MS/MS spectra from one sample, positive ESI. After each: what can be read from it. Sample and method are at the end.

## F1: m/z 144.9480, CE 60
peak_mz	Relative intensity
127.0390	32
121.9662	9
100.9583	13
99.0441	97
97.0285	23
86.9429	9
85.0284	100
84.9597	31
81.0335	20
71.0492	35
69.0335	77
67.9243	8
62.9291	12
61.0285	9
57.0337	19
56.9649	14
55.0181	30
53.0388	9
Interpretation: Likely inorganic or metal-containing ion. The spectrum may be mixed. Retention 9.3 min.

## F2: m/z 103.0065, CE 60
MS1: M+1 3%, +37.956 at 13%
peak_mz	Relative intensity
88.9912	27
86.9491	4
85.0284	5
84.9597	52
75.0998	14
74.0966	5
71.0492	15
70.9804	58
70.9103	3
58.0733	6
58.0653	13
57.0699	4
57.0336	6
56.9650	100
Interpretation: Likely inorganic or metal-containing ion. Retention 9.2 min.

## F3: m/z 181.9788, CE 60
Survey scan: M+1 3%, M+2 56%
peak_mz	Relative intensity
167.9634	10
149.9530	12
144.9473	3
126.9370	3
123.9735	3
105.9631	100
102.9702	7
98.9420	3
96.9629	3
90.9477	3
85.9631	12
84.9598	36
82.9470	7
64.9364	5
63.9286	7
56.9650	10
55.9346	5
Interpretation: Likely inorganic or metal-containing ion. Retention 9.2 min.

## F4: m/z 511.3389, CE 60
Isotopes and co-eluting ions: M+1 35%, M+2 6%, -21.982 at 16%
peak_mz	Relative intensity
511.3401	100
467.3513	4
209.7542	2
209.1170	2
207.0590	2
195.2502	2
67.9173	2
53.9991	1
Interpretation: Best ion formula, uncertain: C30H48NaO5+. Retention 9.2 min.

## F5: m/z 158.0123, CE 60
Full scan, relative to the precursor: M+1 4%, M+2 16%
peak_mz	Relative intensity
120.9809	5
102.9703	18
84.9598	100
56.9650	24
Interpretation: Reads as calcium adduct ion (CaC4H8NO3+). Retention 9.3 min.

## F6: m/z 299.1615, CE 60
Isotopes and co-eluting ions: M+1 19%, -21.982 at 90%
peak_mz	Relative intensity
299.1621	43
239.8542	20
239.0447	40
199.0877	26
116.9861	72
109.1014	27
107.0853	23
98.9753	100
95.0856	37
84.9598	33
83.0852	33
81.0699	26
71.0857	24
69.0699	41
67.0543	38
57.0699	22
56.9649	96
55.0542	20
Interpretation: The ion is C17H24NaO3+. This ion alone may not settle the call. Some main peaks are unassigned, so the spectrum may be mixed. Retention 9.2 min.

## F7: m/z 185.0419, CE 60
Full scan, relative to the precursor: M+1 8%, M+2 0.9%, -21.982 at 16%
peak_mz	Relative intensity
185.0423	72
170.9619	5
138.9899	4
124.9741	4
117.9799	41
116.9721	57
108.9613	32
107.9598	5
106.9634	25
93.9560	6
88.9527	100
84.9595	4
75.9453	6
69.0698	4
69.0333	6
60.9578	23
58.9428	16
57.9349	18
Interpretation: Likely inorganic or metal-containing ion. Retention 9.2 min.

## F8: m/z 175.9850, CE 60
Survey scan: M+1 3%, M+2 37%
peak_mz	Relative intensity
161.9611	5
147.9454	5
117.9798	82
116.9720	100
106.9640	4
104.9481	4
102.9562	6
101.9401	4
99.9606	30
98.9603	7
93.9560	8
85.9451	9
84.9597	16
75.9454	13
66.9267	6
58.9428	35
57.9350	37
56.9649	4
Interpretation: Likely inorganic or metal-containing ion. Retention 9.2 min.

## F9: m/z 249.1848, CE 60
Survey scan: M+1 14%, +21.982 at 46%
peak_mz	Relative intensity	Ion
249.1849	100	C16H25O2+ precursor
206.9796	4
193.1226	67	C12H17O2+ (C4H8 lost)
173.0296	5
161.0293	5
155.0192	4
147.0142	10
143.0192	4
137.0598	14	C8H9O2+
131.0193	11
129.0035	4
119.0191	18
105.0699	3	C8H9+
101.0084	10
84.9596	4
58.9606	15
57.0701	43	C4H9+
56.9647	3
Interpretation: Tentatively 3',5'-Bis(tert-butyl)-4'-hydroxyacetophenone, CC(=O)c1cc(C(C)(C)C)c(O)c(C(C)(C)C)c1 or a related isomer (C16H24O2, [M+H]+). Retention 9.3 min.
Possible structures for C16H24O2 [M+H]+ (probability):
3',5'-Bis(tert-butyl)-4'-hydroxyacetophenone, CC(=O)c1cc(C(C)(C)C)c(O)c(C(C)(C)C)c1: 39%
3,5-ditert-butyl-2-methoxybenzaldehyde, COc1c(C=O)cc(C(C)(C)C)cc1C(C)(C)C: 5%
something else: 56%

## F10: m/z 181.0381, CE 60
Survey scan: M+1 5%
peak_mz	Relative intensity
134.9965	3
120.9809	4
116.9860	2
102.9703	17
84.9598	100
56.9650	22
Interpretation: Likely inorganic or metal-containing ion. Retention 9.2 min.

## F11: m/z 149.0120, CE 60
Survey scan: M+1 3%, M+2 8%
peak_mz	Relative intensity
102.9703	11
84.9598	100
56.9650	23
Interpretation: Reads as calcium adduct ion (CaC3H9O4+). Retention 9.3 min.

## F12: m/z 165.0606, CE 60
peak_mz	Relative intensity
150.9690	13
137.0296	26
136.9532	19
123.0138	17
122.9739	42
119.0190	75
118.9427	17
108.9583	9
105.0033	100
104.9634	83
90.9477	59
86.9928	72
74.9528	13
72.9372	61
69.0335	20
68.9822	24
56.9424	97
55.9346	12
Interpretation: Reads as magnesium adduct ion (MgC4H13O5+). A better scan would help confirm this. The spectrum may be mixed. Retention 9.2 min.

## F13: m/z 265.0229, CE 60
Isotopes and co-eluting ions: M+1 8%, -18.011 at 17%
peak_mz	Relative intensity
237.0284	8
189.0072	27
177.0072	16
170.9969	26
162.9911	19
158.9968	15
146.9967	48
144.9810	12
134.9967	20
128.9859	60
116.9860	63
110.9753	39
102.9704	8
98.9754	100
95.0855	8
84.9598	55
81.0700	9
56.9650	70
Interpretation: Reads as calcium adduct ion (CaC7H13O8+). Retention 9.3 min.

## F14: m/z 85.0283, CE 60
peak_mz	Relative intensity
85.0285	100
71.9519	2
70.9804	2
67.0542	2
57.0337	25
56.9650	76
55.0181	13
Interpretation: The ion is C4H5O2+. May be an in-source fragment. The spectrum may be mixed. Retention 9.3 min.

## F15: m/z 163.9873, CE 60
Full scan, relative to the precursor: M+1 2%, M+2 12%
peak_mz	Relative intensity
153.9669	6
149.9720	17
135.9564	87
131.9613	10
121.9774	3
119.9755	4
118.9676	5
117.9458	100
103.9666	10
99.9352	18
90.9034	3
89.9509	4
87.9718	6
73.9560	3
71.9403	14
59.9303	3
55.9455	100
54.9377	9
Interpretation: Likely inorganic or metal-containing ion. Retention 9.2 min.

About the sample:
Sample origin: Cormus domestica
Instrument: Thermo Q Exactive Orbitrap
This injection: extract: ethanol:water 4:1; material: fruit; method: positive mode, data-dependent top5 MS2; time: T2 (ripening stage 2); chromatography: Reversed phase; ACQUITY UPLC BEH C18 (100 x 2.1mm,1.7um)
Project: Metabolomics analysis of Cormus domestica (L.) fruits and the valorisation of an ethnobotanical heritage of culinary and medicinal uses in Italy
